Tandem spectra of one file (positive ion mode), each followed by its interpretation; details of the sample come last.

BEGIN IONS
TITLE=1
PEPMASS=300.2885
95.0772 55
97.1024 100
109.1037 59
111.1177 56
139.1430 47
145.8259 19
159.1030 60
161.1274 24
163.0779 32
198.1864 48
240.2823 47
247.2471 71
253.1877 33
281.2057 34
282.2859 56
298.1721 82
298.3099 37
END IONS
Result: Composition C18H38NO2+; not identified further. Observed at 433 s.

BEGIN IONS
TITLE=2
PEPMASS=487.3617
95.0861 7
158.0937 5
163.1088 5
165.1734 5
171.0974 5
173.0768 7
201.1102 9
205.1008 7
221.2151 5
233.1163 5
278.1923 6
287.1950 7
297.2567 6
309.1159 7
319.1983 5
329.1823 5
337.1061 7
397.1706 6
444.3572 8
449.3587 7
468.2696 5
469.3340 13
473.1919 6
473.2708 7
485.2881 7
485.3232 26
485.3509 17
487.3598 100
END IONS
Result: Precursor loses HNCO to 444.3572. Fragments with one fitting formula: 95.0861 C7H11+. Observed at 437 s.

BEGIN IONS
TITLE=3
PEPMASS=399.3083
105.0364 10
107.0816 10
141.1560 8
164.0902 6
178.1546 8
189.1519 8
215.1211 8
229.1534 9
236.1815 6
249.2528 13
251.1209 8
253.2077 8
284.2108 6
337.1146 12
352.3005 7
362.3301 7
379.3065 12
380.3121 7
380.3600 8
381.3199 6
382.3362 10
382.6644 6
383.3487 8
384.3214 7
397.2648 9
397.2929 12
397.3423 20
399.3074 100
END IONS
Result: Precursor loses HF to 379.3065. Observed at 438 s.

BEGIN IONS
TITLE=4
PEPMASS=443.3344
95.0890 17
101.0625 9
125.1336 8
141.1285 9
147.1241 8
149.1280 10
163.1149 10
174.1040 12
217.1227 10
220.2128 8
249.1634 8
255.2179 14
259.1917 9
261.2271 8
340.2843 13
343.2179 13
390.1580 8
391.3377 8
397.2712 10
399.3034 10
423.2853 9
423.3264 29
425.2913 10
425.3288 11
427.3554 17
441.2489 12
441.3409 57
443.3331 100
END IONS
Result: Precursor loses HF to 423.3264. Fragments with one fitting formula: 147.1241 C5H15N4O+, 125.1336 C9H17+. Observed at 445 s.

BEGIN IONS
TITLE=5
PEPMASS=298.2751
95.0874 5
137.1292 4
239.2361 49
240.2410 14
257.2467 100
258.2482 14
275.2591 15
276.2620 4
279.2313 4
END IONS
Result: Composition C18H36NO2+; not identified further. This scan alone may not settle the call. Observed at 457 s.
Fragment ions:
  257.2467 C16H33O2+ (loss of C2H3N)
  239.2361 C16H31O+ (loss of C2H5NO)
  95.0874 C7H11+

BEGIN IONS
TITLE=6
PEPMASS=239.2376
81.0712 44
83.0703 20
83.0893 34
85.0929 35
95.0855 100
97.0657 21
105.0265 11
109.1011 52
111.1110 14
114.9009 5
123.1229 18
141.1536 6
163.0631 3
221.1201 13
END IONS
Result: Composition C16H31O+; not identified further. This scan alone may not settle the call. Observed at 458 s.
Fragment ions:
  109.1011 C8H13+
  97.0657 C6H9O+
  95.0855 C7H11+
  81.0712 C6H9+

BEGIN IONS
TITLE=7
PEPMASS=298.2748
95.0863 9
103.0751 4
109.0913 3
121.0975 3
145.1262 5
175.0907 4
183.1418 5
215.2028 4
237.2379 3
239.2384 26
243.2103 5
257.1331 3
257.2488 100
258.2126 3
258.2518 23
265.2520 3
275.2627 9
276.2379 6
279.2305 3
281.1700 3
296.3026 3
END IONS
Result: Composition C18H36NO2+; not identified further. This scan alone may not settle the call. Observed at 459 s.
Fragment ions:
  257.2488 C16H33O2+ (loss of C2H3N)
  239.2384 C16H31O+ (loss of C2H5NO)
  103.0751 C5H11O2+
  95.0863 C7H11+

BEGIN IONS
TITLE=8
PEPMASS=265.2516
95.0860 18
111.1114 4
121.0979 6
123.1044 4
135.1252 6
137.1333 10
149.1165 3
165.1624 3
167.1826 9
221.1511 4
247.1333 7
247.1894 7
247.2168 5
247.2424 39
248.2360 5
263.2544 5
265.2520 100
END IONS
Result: C18H33O+; most likely C18H32O as [M+H]+. No structure assigned. Observed at 463 s.
Fragment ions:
  265.2520 C18H33O+ (precursor)
  247.2424 C18H31+ (loss of H2O)
  165.1624 C12H21+
  137.1333 C10H17+
  95.0860 C7H11+

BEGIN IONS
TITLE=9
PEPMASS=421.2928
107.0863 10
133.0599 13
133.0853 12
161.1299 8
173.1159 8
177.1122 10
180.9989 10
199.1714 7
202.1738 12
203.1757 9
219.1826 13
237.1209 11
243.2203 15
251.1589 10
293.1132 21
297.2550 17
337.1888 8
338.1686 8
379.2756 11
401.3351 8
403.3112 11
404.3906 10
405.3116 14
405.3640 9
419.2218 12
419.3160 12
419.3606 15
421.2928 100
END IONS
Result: Tentative composition C23H42NaO5+. This ion alone may not settle the call. Observed at 463 s.

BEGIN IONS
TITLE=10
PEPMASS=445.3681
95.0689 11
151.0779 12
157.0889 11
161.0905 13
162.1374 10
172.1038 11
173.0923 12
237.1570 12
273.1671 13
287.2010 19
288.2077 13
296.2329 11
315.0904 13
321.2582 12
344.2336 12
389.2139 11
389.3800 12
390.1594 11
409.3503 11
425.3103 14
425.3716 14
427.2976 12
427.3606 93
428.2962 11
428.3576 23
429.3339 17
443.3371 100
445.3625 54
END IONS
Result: Tentative composition C29H49O3+. This scan alone may not settle the call. Much of the strong signal is not assigned to this ion. Observed at 463 s.

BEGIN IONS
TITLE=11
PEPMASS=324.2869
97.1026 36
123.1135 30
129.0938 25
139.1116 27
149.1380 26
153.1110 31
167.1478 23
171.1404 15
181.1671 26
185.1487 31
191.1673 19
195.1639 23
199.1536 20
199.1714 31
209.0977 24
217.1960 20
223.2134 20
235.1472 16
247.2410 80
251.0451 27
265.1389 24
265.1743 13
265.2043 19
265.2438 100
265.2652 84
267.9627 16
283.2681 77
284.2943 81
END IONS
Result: Tentative composition C20H38NO2+. This scan alone may not settle the call. Much of the strong signal is not assigned to this ion. Observed at 464 s.

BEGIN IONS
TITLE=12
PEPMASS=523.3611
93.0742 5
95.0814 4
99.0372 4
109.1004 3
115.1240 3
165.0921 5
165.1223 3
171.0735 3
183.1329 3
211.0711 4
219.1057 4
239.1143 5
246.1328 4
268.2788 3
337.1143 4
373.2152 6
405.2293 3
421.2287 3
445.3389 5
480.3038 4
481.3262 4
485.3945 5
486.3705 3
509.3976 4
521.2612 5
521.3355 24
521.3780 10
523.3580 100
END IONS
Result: Composition C28H52NaO7+; not identified further. This ion alone may not settle the call. Observed at 466 s.

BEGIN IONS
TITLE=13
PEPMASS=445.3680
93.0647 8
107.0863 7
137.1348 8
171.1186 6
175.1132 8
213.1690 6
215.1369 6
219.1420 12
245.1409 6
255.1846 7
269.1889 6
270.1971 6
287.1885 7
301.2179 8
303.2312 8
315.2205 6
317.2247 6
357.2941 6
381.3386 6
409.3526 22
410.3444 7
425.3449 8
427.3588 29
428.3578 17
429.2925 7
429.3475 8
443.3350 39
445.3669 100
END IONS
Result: Tentative composition C29H49O3+. This scan alone may not settle the call. Observed at 467 s.

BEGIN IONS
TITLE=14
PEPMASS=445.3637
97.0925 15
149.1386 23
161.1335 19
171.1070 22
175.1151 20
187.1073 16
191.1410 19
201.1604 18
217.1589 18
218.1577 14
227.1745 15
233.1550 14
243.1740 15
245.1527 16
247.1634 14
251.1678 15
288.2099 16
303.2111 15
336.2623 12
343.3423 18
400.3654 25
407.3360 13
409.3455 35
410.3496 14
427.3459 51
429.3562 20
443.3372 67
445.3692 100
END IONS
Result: Tentative composition C29H49O3+. This scan alone may not settle the call. Observed at 468 s.

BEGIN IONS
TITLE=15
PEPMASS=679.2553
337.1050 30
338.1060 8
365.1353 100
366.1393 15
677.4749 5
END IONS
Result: Ranked ion formulas (unconfirmed): C26H48O18P+ 0.15. Observed at 469 s.

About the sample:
Source given for the study: environmental samples
Instrument: maXis
This injection: treatment: cadaver decomposition; material: soil swab near human cadaver; setting: semi-arid steppe facility; method: reverse phase C18, positive ESI, maXis II
Dataset: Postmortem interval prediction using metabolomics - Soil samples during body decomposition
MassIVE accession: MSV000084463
